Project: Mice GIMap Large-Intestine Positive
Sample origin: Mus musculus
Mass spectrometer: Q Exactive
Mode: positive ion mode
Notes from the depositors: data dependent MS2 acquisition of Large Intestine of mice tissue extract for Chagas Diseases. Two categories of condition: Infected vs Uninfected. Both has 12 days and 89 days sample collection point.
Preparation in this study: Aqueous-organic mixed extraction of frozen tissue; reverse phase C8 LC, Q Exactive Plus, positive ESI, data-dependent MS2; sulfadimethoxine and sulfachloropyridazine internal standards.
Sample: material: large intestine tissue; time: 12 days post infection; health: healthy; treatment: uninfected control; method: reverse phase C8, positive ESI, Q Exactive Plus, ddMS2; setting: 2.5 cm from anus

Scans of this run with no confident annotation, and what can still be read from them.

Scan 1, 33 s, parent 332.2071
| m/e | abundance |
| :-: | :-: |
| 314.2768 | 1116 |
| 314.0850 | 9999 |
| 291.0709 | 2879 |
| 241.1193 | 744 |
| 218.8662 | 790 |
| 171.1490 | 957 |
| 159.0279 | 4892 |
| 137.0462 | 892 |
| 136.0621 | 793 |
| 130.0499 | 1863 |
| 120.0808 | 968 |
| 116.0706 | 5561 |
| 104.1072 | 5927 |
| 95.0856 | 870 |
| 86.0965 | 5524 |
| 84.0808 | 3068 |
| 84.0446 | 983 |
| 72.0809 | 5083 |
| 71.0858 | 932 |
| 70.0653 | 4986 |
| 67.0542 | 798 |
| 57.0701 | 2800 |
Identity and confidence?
Likely formula C16H29NO6 ([M+H]+, ion C16H30NO6+). A better scan would help confirm this.
Peak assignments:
- 57.0701: C4H9+
- 67.0542: C5H7+
- 70.0653: C4H8N+
- 71.0858: C5H11+
- 72.0809: C4H10N+
- 84.0446: C4H6NO+
- 84.0808: C5H10N+
- 86.0965: C5H12N+
- 95.0856: C7H11+
- 104.1072: C5H14NO+
- 116.0706: C5H10NO2+
- 120.0808: C8H10N+
- 130.0499: C5H8NO3+
Candidates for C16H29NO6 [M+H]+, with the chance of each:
- 0.12 3-hydroxyundecanoyl glutamic acid, CCCCCCCCC(O)CC(=O)NC(CCC(=O)O)C(=O)O (in silico)
- 0.88 something else

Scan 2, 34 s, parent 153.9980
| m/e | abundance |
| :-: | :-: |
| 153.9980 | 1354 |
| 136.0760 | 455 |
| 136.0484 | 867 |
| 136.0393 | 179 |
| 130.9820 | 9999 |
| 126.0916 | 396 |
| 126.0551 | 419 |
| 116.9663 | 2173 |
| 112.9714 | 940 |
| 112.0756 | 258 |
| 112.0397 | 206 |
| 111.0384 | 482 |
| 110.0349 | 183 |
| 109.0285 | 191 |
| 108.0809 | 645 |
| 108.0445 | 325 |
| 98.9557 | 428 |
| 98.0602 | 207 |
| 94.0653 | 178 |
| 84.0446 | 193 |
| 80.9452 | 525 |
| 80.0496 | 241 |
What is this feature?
Reads as inorganic or metal-containing ion.

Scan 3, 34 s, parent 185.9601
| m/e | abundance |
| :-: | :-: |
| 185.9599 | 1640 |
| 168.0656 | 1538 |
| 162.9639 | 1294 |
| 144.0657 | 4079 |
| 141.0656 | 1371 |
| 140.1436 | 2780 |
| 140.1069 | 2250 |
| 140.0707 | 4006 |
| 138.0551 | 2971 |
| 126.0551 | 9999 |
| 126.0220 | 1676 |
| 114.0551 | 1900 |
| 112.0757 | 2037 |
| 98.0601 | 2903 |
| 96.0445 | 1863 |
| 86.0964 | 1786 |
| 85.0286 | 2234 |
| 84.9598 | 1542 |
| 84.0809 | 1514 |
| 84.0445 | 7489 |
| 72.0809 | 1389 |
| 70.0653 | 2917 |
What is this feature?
Not annotated.

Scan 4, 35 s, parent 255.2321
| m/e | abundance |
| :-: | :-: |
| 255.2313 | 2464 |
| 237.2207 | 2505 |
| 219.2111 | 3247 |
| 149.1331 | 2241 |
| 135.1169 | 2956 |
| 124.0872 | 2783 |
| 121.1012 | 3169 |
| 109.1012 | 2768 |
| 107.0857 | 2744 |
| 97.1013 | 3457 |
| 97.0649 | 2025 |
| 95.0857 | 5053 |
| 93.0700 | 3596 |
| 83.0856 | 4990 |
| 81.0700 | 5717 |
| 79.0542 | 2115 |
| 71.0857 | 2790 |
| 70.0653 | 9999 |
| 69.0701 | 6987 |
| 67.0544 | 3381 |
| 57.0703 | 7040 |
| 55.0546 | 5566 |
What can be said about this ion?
Precursor loses H2O to 237.2207, 2 H2O to 219.2111. Fragments with one fitting formula: 109.1012 C8H13+, 97.1013 C7H13+, 97.0649 C6H9O+, 95.0857 C7H11+, 83.0856 C6H11+, 81.0700 C6H9+, 71.0857 C5H11+, 69.0701 C5H9+, 67.0544 C5H7+, 57.0703 C4H9+, 55.0546 C4H7+.

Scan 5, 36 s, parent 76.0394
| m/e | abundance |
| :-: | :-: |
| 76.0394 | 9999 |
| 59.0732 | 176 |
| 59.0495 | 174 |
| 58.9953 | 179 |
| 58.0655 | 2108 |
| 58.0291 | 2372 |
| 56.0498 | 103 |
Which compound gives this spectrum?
Likely formula C2H5NO2 ([M+H]+, ion C2H6NO2+).
Peak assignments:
- 58.0291: C2H4NO+ (loss of H2O)
- 76.0394: precursor
Candidates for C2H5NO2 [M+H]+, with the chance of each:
- 0.43 Glycine, NCC(=O)O
- 0.03 2-hydroxyacetamide, NC(=O)CO
- 0.54 something else

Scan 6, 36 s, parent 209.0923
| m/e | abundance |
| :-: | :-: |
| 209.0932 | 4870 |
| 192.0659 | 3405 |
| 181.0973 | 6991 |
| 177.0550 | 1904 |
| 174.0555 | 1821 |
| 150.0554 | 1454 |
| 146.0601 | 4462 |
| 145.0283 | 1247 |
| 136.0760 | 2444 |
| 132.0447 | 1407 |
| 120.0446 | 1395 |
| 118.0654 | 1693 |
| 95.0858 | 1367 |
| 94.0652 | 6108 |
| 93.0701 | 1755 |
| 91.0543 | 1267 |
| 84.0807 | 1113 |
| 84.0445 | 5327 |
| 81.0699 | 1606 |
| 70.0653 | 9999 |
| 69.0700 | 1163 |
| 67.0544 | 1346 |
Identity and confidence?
Likely Kynurenine, Nc1ccccc1C(=O)CC(N)C(=O)O (C10H12N2O3, [M+H]+).
Peak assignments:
- 67.0544: C5H7+
- 69.0700: C5H9+
- 70.0653: C4H8N+
- 81.0699: C6H9+
- 84.0445: C4H6NO+
- 84.0807: C5H10N+
- 91.0543: C7H7+
- 93.0701: C7H9+
- 94.0652: C6H8N+
- 95.0858: C7H11+
- 118.0654: C8H8N+ (loss of C2H5NO3)
- 120.0446: C7H6NO+ (loss of C3H7NO2)
- 132.0447: C8H6NO+ (loss of C2H7NO2)
- 136.0760: C8H10NO+ (loss of C2H3NO2)
- 145.0283: C9H5O2+ (loss of CH8N2O)
- 146.0601: C9H8NO+ (loss of CH5NO2)
- 150.0554: C8H8NO2+ (loss of C2H5NO)
- 174.0555: C10H8NO2+ (loss of H2O + NH3)
- 181.0973: C9H13N2O2+ (loss of CO)
- 192.0659: C10H10NO3+ (loss of NH3)
- 209.0932: precursor
Candidates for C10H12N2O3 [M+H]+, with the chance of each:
- 0.84 Kynurenine, Nc1ccccc1C(=O)CC(N)C(=O)O
- 0.16 something else

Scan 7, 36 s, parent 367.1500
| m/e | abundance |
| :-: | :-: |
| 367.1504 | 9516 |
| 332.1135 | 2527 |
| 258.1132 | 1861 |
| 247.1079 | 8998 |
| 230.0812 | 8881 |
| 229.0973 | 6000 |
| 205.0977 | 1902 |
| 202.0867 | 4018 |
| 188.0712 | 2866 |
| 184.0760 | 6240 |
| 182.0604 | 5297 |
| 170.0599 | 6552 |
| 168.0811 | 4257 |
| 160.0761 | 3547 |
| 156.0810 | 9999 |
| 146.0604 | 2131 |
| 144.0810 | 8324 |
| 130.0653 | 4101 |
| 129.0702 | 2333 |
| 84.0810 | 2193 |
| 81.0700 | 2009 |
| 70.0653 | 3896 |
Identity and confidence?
Possibly a dimer of the ion at 184.0760. Precursor loses H2O + NH3 to 332.1135, C6H10O5 to 205.0977. Ranked ion formulas (unconfirmed): C17H23N2O7+ 0.92. If right, neutral C17H22N2O7, [M+H]+. If C17H23N2O7+: assigned ions: 332.1135 C17H18NO6+, 258.1132 C15H16NO3+, 247.1079 C13H15N2O3+, 230.0812 C13H12NO3+, 229.0973 C13H13N2O2+, 205.0977 C11H13N2O2+, 202.0867 C12H12NO2+, 188.0712 C11H10NO2+, 184.0760 C12H10NO+, 182.0604 C12H8NO+, 170.0599 C11H8NO+, 168.0811 C12H10N+, 160.0761 C10H10NO+, 156.0810 C11H10N+, 146.0604 C9H8NO+, 144.0810 C10H10N+, 130.0653 C9H8N+, 129.0702 C10H9+, 84.0810 C5H10N+, 81.0700 C6H9+, 70.0653 C4H8N+.

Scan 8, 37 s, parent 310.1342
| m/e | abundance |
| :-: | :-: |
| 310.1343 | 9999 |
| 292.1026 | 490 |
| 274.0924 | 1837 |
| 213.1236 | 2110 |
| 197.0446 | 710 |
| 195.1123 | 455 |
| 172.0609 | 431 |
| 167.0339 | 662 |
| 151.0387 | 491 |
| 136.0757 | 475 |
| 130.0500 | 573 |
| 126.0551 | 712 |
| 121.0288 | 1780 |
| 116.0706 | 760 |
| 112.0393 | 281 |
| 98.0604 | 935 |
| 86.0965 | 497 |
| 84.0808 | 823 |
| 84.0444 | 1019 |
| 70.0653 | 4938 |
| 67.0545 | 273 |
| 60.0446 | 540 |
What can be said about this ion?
Fragments with one fitting formula: 98.0604 C5H8NO+, 86.0965 C5H12N+, 84.0808 C5H10N+, 84.0444 C4H6NO+, 70.0653 C4H8N+, 67.0545 C5H7+, 60.0446 C2H6NO+.

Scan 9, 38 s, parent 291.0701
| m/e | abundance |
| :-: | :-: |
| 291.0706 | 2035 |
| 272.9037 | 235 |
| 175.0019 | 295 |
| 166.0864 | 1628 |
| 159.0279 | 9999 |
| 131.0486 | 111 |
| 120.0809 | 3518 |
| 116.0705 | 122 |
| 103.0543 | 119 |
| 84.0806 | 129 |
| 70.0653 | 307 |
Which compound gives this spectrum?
Likely Inosine, O=c1nc[nH]c2c1ncn2C1OC(CO)C(O)C1O (C10H12N4O5, [M+Na]+).
Peak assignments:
- 120.0809: C8H10N+
- 159.0279: C5H4N4NaO+
- 166.0864: C9H12NO2+
- 291.0706: precursor
Candidates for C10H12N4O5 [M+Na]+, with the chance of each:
- 0.84 Inosine, O=c1nc[nH]c2c1ncn2C1OC(CO)C(O)C1O
- 0.16 something else

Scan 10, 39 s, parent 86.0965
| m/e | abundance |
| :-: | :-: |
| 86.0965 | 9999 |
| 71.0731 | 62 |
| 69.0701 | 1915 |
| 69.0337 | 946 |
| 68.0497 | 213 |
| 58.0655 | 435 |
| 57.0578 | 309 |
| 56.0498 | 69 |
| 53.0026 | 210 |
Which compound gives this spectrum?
Likely formula C5H11N ([M+H]+, ion C5H12N+).
Peak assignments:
- 58.0655: C3H8N+ (loss of C2H4)
- 69.0701: C5H9+ (loss of NH3)
- 86.0965: precursor
Candidates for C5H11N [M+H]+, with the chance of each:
- 0.06 pentan-2-imine, CCCC(C)=N
- 0.06 Piperidine, C1CCNCC1
- 0.88 something else

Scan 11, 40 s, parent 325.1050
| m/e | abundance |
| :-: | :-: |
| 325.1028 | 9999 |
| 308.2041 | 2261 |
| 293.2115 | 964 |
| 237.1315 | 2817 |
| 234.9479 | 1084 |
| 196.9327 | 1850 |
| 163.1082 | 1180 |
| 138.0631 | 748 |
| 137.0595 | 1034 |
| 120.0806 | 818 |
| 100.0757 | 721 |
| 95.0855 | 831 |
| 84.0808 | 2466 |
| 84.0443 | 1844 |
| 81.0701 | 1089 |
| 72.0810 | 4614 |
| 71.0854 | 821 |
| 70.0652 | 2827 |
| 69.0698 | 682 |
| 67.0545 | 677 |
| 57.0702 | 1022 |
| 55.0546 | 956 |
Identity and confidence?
Fragments with one fitting formula: 163.1082 C6H15N2O3+, 120.0806 C8H10N+, 100.0757 C5H10NO+, 95.0855 C7H11+, 84.0808 C5H10N+, 84.0443 C4H6NO+, 81.0701 C6H9+, 72.0810 C4H10N+, 71.0854 C5H11+, 70.0652 C4H8N+, 69.0698 C5H9+, 67.0545 C5H7+, 57.0702 C4H9+, 55.0546 C4H7+.

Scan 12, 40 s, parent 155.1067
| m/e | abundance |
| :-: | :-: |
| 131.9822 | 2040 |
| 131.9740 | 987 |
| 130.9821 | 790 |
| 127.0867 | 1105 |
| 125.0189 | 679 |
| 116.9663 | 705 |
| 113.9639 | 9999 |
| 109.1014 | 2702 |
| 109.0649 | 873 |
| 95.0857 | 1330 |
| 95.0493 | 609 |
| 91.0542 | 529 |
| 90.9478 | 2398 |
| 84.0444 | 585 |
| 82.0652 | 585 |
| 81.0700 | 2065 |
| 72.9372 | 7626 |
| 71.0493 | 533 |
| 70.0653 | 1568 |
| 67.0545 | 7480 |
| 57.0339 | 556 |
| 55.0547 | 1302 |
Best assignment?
Precursor loses CH2O2 to 109.1014, C2H4O2 to 95.0857. Fragments with one fitting formula: 127.0867 C6H11N2O+, 109.1014 C8H13+, 109.0649 C7H9O+, 95.0857 C7H11+, 95.0493 C6H7O+, 84.0444 C4H6NO+, 82.0652 C5H8N+, 81.0700 C6H9+, 71.0493 C4H7O+, 67.0545 C5H7+, 57.0339 C3H5O+, 55.0547 C4H7+.

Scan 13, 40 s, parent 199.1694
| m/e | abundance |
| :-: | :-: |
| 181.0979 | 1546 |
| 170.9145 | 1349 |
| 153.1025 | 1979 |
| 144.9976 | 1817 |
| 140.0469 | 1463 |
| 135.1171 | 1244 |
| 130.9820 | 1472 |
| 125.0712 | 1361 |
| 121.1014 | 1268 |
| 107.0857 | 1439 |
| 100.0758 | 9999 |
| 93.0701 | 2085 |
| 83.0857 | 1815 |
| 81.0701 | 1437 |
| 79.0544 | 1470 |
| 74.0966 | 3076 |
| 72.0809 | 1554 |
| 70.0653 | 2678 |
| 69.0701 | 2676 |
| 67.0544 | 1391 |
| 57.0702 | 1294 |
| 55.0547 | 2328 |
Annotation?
Fragments with one fitting formula: 83.0857 C6H11+, 81.0701 C6H9+, 69.0701 C5H9+, 67.0544 C5H7+, 57.0702 C4H9+, 55.0547 C4H7+.

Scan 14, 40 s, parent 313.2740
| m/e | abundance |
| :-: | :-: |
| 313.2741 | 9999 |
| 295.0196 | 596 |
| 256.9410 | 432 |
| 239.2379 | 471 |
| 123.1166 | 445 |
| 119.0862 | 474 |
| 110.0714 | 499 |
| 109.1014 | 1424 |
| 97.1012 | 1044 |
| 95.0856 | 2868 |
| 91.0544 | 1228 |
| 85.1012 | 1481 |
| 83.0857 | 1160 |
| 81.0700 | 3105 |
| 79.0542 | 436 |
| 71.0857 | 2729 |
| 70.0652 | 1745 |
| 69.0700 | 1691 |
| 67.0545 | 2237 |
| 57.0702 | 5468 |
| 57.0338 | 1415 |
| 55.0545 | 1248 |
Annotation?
Fragments with one fitting formula: 123.1166 C9H15+, 110.0714 C5H8N3+, 109.1014 C8H13+, 97.1012 C7H13+, 95.0856 C7H11+, 91.0544 C7H7+, 85.1012 C6H13+, 83.0857 C6H11+, 81.0700 C6H9+, 79.0542 C6H7+, 71.0857 C5H11+, 70.0652 C4H8N+, 69.0700 C5H9+, 67.0545 C5H7+, 57.0702 C4H9+, 57.0338 C3H5O+, 55.0545 C4H7+.

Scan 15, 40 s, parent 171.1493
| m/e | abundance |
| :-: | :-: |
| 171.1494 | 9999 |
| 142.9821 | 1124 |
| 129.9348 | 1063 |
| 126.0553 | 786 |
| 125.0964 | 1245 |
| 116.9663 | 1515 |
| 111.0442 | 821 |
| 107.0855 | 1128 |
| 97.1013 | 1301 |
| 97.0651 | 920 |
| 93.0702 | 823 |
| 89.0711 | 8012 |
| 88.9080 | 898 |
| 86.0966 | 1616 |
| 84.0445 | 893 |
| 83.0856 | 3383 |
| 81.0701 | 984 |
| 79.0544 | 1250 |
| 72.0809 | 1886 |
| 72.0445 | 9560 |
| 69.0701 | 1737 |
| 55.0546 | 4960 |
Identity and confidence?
Likely formula C9H18N2O ([M+H]+, ion C9H19N2O+).
Peak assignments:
- 55.0546: C4H7+
- 69.0701: C5H9+
- 72.0445: C3H6NO+ (loss of C6H13N)
- 72.0809: C4H10N+ (loss of C5H9NO)
- 79.0544: C6H7+ (loss of C3H12N2O)
- 81.0701: C6H9+ (loss of C3H10N2O)
- 83.0856: C6H11+ (loss of C3H8N2O)
- 84.0445: C4H6NO+ (loss of C5H13N)
- 86.0966: C5H12N+ (loss of C4H7NO)
- 89.0711: C3H9N2O+ (loss of C6H10)
- 93.0702: C7H9+ (loss of C2H10N2O)
- 97.0651: C6H9O+ (loss of C3H10N2)
- 97.1013: C7H13+ (loss of C2H6N2O)
- 107.0855: C8H11+ (loss of CH8N2O)
- 125.0964: C8H13O+ (loss of CH6N2)
- 171.1494: precursor
Candidates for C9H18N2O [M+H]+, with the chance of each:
- 0.31 3-Cyclohexyl-1,1-dimethylurea, CN(C)C(=O)NC1CCCCC1
- 0.05 [(E)-hex-2-enyl] N,N-dimethylcarbamimidate, CCCC=CCOC(=N)N(C)C
- 0.64 something else

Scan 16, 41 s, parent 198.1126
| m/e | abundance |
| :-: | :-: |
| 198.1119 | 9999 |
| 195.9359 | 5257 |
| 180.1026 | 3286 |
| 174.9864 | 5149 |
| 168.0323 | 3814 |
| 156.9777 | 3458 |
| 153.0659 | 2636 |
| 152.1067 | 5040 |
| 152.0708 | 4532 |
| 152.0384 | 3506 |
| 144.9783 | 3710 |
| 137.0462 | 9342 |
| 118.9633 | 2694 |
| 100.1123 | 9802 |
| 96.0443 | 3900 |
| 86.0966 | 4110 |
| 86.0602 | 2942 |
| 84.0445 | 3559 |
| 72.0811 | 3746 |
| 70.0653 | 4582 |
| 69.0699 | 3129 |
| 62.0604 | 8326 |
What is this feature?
Tentative composition C10H16NO3+.
Peak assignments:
- 62.0604: C2H8NO+
- 69.0699: C5H9+
- 70.0653: C4H8N+
- 72.0811: C4H10N+
- 84.0445: C4H6NO+
- 86.0602: C4H8NO+
- 86.0966: C5H12N+
- 96.0443: C5H6NO+
- 100.1123: C6H14N+ (loss of C4H2O3)
- 152.0708: C8H10NO2+ (loss of C2H6O)
- 152.1067: C9H14NO+ (loss of CH2O2)
- 180.1026: C10H14NO2+ (loss of H2O)
- 198.1119: precursor

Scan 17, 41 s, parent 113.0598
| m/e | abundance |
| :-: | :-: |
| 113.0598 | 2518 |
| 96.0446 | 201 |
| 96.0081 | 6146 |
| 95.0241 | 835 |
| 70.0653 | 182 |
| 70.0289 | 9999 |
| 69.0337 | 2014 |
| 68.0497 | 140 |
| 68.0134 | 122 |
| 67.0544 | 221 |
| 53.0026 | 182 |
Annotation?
Likely formula C6H8O2 ([M+H]+, ion C6H9O2+).

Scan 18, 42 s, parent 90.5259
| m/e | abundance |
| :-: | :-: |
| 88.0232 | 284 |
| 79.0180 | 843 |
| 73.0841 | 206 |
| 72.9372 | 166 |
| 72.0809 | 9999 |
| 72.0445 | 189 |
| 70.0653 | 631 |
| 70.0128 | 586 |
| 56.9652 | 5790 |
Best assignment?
No confident match or formula.

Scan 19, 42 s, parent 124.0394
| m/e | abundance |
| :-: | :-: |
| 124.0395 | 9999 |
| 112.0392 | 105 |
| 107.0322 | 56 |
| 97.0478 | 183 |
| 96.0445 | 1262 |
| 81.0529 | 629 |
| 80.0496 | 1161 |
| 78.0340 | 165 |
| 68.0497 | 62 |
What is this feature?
[M+H]+ of C6H5NO2; a weak lead is nicotinic acid, O=C(O)c1cccnc1 or something close to it.
Peak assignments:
- 68.0497: C4H6N+ (loss of C2O2)
- 78.0340: C5H4N+ (loss of CH2O2)
- 80.0496: C5H6N+ (loss of CO2)
- 96.0445: C5H6NO+ (loss of CO)
- 124.0395: precursor
Candidates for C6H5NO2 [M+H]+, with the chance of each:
- 0.44 nicotinic acid, O=C(O)c1cccnc1
- 0.56 something else

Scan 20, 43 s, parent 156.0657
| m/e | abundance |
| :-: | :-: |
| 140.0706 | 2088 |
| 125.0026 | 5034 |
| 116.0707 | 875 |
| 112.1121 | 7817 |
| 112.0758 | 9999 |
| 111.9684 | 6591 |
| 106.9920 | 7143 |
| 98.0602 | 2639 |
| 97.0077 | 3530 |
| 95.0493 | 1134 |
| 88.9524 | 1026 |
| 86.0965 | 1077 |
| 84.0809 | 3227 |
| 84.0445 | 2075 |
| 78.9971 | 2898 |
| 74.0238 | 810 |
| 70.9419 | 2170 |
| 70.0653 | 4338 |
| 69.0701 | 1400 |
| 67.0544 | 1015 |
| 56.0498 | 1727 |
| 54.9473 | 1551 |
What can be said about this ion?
Tentative composition C7H10NO3+. Another ion of the same compound would help confirm this. Some main peaks are unassigned, so the spectrum may be mixed.

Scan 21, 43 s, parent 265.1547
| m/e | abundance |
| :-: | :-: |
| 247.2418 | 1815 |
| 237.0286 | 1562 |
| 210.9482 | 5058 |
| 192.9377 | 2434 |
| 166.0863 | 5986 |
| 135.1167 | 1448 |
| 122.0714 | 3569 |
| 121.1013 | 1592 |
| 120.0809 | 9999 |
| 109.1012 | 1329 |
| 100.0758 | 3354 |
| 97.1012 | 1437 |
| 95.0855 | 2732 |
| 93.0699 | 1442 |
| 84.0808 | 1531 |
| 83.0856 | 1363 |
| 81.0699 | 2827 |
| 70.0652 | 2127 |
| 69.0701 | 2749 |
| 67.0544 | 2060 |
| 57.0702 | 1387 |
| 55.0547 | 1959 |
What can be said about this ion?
Tentative composition C14H21N2O3+.
Peak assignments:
- 55.0547: C4H7+
- 57.0702: C4H9+
- 67.0544: C5H7+
- 69.0701: C5H9+
- 70.0652: C4H8N+
- 81.0699: C6H9+
- 83.0856: C6H11+
- 84.0808: C5H10N+
- 93.0699: C7H9+
- 95.0855: C7H11+
- 97.1012: C7H13+
- 100.0758: C5H10NO+
- 109.1012: C8H13+
- 120.0809: C8H10N+
- 121.1013: C9H13+
- 135.1167: C10H15+
- 166.0863: C9H12NO2+ (loss of C5H9NO)
Candidates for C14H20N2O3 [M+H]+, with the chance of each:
- 0.11 2-(5-aminopentanoylamino)-3-phenylpropanoic acid, NCCCCC(=O)NC(Cc1ccccc1)C(=O)O
- 0.89 something else

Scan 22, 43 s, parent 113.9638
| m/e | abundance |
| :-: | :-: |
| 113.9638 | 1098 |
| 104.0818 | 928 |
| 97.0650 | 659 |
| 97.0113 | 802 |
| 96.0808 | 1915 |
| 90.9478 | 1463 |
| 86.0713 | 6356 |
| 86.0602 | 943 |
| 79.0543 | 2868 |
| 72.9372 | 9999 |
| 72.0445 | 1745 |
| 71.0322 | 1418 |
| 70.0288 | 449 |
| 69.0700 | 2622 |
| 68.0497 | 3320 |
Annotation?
Likely iron adduct ion: FeC2H4NO+.
